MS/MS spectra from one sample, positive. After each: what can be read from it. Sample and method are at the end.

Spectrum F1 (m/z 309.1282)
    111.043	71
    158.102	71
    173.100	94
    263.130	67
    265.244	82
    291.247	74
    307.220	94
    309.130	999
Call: Best ion formula, uncertain: C14H22NaO6+. This ion alone may not settle the call. RT = 9.0 min

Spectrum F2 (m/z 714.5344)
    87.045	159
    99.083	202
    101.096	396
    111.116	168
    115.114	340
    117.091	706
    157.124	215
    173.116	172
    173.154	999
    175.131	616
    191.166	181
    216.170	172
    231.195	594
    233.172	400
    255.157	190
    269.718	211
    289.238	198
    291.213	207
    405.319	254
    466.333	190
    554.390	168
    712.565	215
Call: Fragments with one fitting formula: 157.124 C9H17O2+, 111.116 C8H15+, 87.045 C4H7O2+. Formula: undetermined. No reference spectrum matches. RT = 9.3 min

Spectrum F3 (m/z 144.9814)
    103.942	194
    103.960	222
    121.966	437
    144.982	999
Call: Best ion formula, uncertain: C2H7ClO3P+. RT = 9.8 min

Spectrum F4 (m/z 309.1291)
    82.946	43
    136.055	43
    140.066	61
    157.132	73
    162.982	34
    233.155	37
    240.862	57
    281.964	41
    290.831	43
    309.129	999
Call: Best ion formula, uncertain: C14H22NaO6+. This ion alone may not settle the call. RT = 9.6 min

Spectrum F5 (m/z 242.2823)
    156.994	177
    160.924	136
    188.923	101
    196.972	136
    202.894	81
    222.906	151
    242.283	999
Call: Best ion formula, uncertain: C16H36N+. A better scan would help confirm this. RT = 10.0 min

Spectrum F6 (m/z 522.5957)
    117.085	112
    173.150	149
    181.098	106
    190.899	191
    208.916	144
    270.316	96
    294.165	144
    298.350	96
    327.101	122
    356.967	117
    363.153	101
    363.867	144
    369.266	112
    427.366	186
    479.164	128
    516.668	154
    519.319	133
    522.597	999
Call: Best ion formula, uncertain: C36H76N+. A better scan would help confirm this. Some main peaks are unassigned, so the spectrum may be mixed. RT = 9.6 min

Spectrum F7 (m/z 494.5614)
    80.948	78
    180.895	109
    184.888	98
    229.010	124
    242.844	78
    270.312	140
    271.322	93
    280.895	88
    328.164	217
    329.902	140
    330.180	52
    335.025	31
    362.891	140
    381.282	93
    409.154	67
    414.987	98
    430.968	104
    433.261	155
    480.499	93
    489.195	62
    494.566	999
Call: Best ion formula, uncertain: C34H72N+. A better scan would help confirm this. Some main peaks are unassigned, so the spectrum may be mixed. RT = 9.9 min

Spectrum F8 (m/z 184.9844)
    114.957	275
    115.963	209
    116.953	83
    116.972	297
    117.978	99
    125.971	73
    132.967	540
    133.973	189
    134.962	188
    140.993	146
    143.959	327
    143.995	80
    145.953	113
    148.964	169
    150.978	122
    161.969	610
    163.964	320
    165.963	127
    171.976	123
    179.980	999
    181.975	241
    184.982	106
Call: Reads as inorganic or metal-containing ion. A better scan would help confirm this. Confidence 0.78. RT = 10.0 min

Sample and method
Sample origin: Homo sapiens
Mass spectrometer: maXis
Study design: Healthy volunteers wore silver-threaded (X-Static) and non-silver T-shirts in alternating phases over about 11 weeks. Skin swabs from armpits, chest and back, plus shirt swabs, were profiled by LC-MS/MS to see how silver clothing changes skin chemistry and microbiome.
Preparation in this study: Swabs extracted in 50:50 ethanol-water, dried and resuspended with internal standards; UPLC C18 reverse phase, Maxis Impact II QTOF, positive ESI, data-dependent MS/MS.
Time: Week 3
Method: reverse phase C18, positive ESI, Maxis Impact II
Material: skin swab, upper back
Clinical group: healthy
Data set: Lululemon clothes study
